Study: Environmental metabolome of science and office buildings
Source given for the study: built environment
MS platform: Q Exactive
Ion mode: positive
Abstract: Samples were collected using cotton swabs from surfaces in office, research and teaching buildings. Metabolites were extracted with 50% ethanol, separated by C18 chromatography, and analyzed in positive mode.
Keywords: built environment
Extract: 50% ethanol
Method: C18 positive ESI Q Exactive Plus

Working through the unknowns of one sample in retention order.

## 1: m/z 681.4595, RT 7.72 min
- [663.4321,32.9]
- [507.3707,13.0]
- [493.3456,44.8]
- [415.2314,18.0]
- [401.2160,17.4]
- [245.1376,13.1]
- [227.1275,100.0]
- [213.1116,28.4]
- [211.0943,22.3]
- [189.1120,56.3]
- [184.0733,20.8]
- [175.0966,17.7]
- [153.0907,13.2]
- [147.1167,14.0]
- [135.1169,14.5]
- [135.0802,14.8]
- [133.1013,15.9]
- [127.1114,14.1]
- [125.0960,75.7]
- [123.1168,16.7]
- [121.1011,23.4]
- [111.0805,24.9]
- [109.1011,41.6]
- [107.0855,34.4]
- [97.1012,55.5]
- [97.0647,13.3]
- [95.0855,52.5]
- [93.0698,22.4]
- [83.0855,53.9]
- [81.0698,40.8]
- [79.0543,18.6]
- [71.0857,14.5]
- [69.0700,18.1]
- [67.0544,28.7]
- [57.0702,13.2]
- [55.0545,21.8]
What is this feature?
Small ions: 147.1167 C11H15+, 135.1169 C10H15+, 135.0802 C9H11O+, 133.1013 C10H13+, 127.1114 C8H15O+, 123.1168 C9H15+, 111.0805 C7H11O+, 109.1011 C8H13+, 107.0855 C8H11+, 97.1012 C7H13+, 97.0647 C6H9O+, 95.0855 C7H11+, 93.0698 C7H9+, 83.0855 C6H11+, 81.0698 C6H9+, 79.0543 C6H7+, 71.0857 C5H11+, 69.0700 C5H9+, 67.0544 C5H7+, 57.0702 C4H9+, 55.0545 C4H7+. No formula scored well. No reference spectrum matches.

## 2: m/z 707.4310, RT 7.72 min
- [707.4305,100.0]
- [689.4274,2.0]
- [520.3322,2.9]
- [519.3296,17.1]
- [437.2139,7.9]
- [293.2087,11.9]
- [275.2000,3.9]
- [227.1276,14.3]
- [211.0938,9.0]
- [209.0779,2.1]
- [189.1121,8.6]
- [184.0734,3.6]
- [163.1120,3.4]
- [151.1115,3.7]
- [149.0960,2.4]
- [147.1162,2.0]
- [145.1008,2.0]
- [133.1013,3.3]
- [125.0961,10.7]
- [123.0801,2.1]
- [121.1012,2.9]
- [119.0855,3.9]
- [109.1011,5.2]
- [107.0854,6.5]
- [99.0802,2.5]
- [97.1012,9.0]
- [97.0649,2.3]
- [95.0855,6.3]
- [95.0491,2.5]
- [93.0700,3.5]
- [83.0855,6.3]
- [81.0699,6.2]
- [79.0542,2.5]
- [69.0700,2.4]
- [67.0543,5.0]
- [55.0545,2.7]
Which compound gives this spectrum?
Tentative composition C37H64NaO11+.
Peak formulas, by exact mass: m/z 55.0545 C4H7+; m/z 67.0543 C5H7+; m/z 69.0700 C5H9+; m/z 79.0542 C6H7+; m/z 81.0699 C6H9+; m/z 83.0855 C6H11+; m/z 93.0700 C7H9+; m/z 95.0491 C6H7O+; m/z 95.0855 C7H11+; m/z 97.0649 C6H9O+; m/z 97.1012 C7H13+; m/z 99.0802 C6H11O+; m/z 107.0854 C8H11+; m/z 109.1011 C8H13+; m/z 119.0855 C9H11+; m/z 133.1013 C10H13+; m/z 145.1008 C11H13+; m/z 147.1162 C11H15+; m/z 149.0960 C10H13O+; m/z 151.1115 C10H15O+; m/z 163.1120 C11H15O+; m/z 184.0734 C9H12O4+•; m/z 189.1121 C9H17O4+; m/z 209.0779 C9H14NaO4+; m/z 211.0938 C9H16NaO4+; m/z 227.1276 C12H19O4+; m/z 275.2000 C18H27O2+; m/z 293.2087 C16H30NaO3+; m/z 437.2139 C21H34NaO8+; m/z 707.4305 C37H64NaO11+ (precursor)

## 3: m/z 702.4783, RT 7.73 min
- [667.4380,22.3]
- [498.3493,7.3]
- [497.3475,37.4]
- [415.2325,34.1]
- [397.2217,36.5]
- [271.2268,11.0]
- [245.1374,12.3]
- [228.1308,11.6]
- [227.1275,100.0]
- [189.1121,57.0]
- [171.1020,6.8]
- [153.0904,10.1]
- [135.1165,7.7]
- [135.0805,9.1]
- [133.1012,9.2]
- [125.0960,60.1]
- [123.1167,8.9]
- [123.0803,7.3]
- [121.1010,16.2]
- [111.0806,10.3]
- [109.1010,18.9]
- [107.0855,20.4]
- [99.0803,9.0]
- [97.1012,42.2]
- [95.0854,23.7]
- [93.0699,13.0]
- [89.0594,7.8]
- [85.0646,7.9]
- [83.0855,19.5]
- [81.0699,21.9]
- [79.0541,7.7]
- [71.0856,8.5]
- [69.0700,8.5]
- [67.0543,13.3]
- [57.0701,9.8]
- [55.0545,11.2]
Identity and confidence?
Tentative composition C37H68NO11+.
Peak formulas, by exact mass: m/z 55.0545 C4H7+; m/z 57.0701 C4H9+; m/z 67.0543 C5H7+; m/z 69.0700 C5H9+; m/z 71.0856 C5H11+; m/z 79.0541 C6H7+; m/z 81.0699 C6H9+; m/z 83.0855 C6H11+; m/z 85.0646 C5H9O+; m/z 93.0699 C7H9+; m/z 95.0854 C7H11+; m/z 97.1012 C7H13+; m/z 99.0803 C6H11O+; m/z 107.0855 C8H11+; m/z 109.1010 C8H13+; m/z 111.0806 C7H11O+; m/z 123.1167 C9H15+; m/z 133.1012 C10H13+; m/z 135.0805 C9H11O+; m/z 135.1165 C10H15+; m/z 153.0904 C9H13O2+; m/z 171.1020 C9H15O3+; m/z 189.1121 C9H17O4+; m/z 227.1275 C12H19O4+; m/z 245.1374 C12H21O5+; m/z 271.2268 C16H31O3+; m/z 397.2217 C21H33O7+; m/z 415.2325 C21H35O8+; m/z 497.3475 C28H49O7+

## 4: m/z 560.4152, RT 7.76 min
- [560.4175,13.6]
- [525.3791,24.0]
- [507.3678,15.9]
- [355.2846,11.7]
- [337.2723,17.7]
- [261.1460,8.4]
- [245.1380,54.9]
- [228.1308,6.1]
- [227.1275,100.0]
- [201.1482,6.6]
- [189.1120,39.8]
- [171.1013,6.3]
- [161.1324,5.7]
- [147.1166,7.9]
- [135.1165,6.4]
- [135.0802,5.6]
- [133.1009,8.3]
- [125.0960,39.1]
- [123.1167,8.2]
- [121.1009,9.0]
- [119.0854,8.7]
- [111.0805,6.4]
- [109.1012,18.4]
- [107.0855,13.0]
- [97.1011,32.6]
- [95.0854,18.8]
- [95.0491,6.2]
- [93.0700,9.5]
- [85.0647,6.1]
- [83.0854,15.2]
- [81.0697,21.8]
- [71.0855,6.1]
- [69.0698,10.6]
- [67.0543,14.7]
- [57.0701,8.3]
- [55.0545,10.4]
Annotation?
Tentative composition C30H58NO8+.
Peak formulas, by exact mass: m/z 55.0545 C4H7+; m/z 57.0701 C4H9+; m/z 67.0543 C5H7+; m/z 69.0698 C5H9+; m/z 71.0855 C5H11+; m/z 81.0697 C6H9+; m/z 83.0854 C6H11+; m/z 85.0647 C5H9O+; m/z 93.0700 C7H9+; m/z 95.0491 C6H7O+; m/z 95.0854 C7H11+; m/z 97.1011 C7H13+; m/z 107.0855 C8H11+; m/z 109.1012 C8H13+; m/z 111.0805 C7H11O+; m/z 119.0854 C9H11+; m/z 123.1167 C9H15+; m/z 133.1009 C10H13+; m/z 135.0802 C9H11O+; m/z 135.1165 C10H15+; m/z 147.1166 C11H15+; m/z 161.1324 C12H17+; m/z 171.1013 C9H15O3+; m/z 189.1120 C9H17O4+; m/z 201.1482 C11H21O3+; m/z 227.1275 C12H19O4+; m/z 245.1380 C12H21O5+; m/z 337.2723 C21H37O3+; m/z 355.2846 C21H39O4+; m/z 507.3678 C30H51O6+ loss of 2 H2O + NH3; m/z 525.3791 C30H53O7+ loss of H2O + NH3; m/z 560.4175 C30H58NO8+ (precursor)

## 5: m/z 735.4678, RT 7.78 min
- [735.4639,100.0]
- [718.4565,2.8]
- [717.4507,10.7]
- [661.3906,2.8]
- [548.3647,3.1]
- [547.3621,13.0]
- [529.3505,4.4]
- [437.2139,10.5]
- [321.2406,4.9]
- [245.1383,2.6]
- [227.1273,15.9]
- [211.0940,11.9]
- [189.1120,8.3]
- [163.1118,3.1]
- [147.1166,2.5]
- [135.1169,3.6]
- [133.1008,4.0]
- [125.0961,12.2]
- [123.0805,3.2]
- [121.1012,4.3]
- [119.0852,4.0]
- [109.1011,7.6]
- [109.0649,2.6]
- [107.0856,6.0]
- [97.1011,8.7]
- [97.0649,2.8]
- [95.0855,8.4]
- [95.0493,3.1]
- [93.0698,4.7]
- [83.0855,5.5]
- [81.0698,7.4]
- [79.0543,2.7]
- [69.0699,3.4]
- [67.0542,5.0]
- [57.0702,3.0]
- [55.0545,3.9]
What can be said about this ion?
Small ions: 163.1118 C11H15O+, 147.1166 C11H15+, 135.1169 C10H15+, 133.1008 C10H13+, 119.0852 C9H11+, 109.1011 C8H13+, 109.0649 C7H9O+, 107.0856 C8H11+, 97.1011 C7H13+, 97.0649 C6H9O+, 95.0855 C7H11+, 95.0493 C6H7O+, 93.0698 C7H9+, 83.0855 C6H11+, 81.0698 C6H9+, 79.0543 C6H7+, 69.0699 C5H9+, 67.0542 C5H7+, 57.0702 C4H9+, 55.0545 C4H7+. No formula scored well. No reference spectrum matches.

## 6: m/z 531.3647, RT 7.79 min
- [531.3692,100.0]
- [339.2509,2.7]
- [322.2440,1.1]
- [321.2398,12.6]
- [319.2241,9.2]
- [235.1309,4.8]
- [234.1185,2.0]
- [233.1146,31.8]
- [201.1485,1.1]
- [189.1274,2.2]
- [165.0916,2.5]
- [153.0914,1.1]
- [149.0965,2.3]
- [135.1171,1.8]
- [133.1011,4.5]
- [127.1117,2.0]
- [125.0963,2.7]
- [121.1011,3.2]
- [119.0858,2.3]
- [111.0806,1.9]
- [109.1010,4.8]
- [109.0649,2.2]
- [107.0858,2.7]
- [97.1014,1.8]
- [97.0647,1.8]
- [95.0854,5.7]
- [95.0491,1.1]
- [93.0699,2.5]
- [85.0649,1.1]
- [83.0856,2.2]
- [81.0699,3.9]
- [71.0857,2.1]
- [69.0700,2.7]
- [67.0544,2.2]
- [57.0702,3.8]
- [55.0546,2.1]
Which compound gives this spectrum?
Small ions: 149.0965 C10H13O+, 135.1171 C10H15+, 133.1011 C10H13+, 127.1117 C8H15O+, 119.0858 C9H11+, 111.0806 C7H11O+, 109.1010 C8H13+, 109.0649 C7H9O+, 107.0858 C8H11+, 97.1014 C7H13+, 97.0647 C6H9O+, 95.0854 C7H11+, 93.0699 C7H9+, 83.0856 C6H11+, 81.0699 C6H9+, 71.0857 C5H11+, 69.0700 C5H9+, 67.0544 C5H7+, 57.0702 C4H9+, 55.0546 C4H7+. Candidate ion formulas, none certain: C30H52NaO6+, score 0.20. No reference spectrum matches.

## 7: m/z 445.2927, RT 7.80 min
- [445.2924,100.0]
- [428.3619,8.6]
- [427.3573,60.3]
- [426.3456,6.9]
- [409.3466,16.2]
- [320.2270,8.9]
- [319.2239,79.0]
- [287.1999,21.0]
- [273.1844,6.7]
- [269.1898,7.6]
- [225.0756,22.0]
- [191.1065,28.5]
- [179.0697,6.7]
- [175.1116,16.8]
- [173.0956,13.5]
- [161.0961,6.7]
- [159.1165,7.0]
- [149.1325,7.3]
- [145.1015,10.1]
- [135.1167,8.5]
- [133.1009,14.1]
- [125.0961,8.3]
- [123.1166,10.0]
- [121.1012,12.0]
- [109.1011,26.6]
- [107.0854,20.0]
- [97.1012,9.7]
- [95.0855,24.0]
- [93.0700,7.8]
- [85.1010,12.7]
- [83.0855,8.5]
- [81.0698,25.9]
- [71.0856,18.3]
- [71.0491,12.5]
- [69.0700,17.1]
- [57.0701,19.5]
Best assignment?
Small ions: 159.1165 C12H15+, 149.1325 C11H17+, 145.1015 C11H13+, 135.1167 C10H15+, 133.1009 C10H13+, 123.1166 C9H15+, 109.1011 C8H13+, 107.0854 C8H11+, 97.1012 C7H13+, 95.0855 C7H11+, 93.0700 C7H9+, 85.1010 C6H13+, 83.0855 C6H11+, 81.0698 C6H9+, 71.0856 C5H11+, 71.0491 C4H7O+, 69.0700 C5H9+, 57.0701 C4H9+. No formula scored well. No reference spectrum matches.

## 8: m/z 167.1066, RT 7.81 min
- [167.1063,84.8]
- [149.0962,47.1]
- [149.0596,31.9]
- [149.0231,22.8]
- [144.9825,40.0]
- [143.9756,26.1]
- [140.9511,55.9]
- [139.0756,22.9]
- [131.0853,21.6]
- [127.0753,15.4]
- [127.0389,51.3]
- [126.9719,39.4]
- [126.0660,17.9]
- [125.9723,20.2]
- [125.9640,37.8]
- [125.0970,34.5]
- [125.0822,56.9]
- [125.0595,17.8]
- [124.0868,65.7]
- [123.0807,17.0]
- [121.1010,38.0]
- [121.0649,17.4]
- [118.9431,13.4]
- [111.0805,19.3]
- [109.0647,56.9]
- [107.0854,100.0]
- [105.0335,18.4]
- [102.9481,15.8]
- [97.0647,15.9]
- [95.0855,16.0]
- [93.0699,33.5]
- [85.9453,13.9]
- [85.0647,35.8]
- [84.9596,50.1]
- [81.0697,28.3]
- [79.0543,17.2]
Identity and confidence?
Composition C10H15O2+; not identified further.
